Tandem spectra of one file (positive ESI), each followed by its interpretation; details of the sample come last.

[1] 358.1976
70.0654:178[C4H8N+] 72.0812:99[C4H10N+] 84.0446:124[C4H6NO+] 84.0810:124[C5H10N+] 86.0965:596[C5H12N+] 102.0552:74[C4H8NO2+] 116.0707:999[C5H10NO2+] 117.0742:49 118.0864:50[C5H12NO2+] 129.0662:103[C5H9N2O2+] 129.1027:117[C6H13N2O+] 132.1020:66[C6H14NO2+] 183.1134:74[C9H15N2O2+] 196.1450:132[C10H18N3O+] 197.1290:236[C10H17N2O2+] 199.1809:75[C11H23N2O+] 214.1554:78[C10H20N3O2+] 215.1390:290[C10H19N2O3+] 224.1392:44[C11H18N3O2+] 243.1335:71[C11H19N2O4+]
Annotation: Tentatively Glu-Ile-Pro, CCC(C)C(NC(=O)C(N)CCC(=O)O)C(=O)N1CCCC1C(=O)O or a related isomer (C16H27N3O6, [M+H]+). Class: Carboxylic acids and derivatives. (p = 0.50). It comes off at 110 s.
Chance of each structure for C16H27N3O6 [M+H]+: Glu-Ile-Pro, CCC(C)C(NC(=O)C(N)CCC(=O)O)C(=O)N1CCCC1C(=O)O: 0.24 | Glu-Leu-Pro, CC(C)CC(NC(=O)C(N)CCC(=O)O)C(=O)N1CCCC1C(=O)O: 0.11 | none of these: 0.65

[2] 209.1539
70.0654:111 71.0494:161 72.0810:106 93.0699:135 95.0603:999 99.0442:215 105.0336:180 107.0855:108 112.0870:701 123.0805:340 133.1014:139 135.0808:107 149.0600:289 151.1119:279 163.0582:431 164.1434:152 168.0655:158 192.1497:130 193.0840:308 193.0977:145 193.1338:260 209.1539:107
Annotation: Fragments with one fitting formula: 164.1434 C11H18N+, 151.1119 C10H15O+, 135.0808 C9H11O+, 133.1014 C10H13+, 123.0805 C8H11O+, 107.0855 C8H11+, 99.0442 C5H7O2+, 93.0699 C7H9+, 72.0810 C4H10N+, 71.0494 C4H7O+. Formula: undetermined. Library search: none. It comes off at 113 s.

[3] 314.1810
70.0654:241 72.0811:209 84.0809:174 86.0965:372 87.0441:348[C4H7O2+] 89.0597:596[C4H9O2+] 103.0390:832[C4H7O3+] 103.0753:78[C5H11O2+] 116.0707:999 129.1024:72 131.0706:192[C6H11O3+] 133.0861:182[C6H13O3+] 147.0650:79[C6H11O4+] 173.1286:544 177.1124:72[C8H17O4+] 201.1237:98 219.1488:129 237.1598:134 261.1598:143 279.1711:140 297.1548:201[C12H25O8+ (loss of NH3)] 297.1802:144
Annotation: Tentative composition C12H28NO8+. (p = 0.82). It comes off at 118 s.

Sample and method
Organism: Homo sapiens
Acquired on: Q Exactive
Study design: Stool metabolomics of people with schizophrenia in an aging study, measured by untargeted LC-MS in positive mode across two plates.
Material: stool
Clinical group: schizophrenia
Method: positive mode, Q Exactive
Dataset: Schizophrenia and aging study
Keywords: Metabolomics, Stool, LC/MS
Accession: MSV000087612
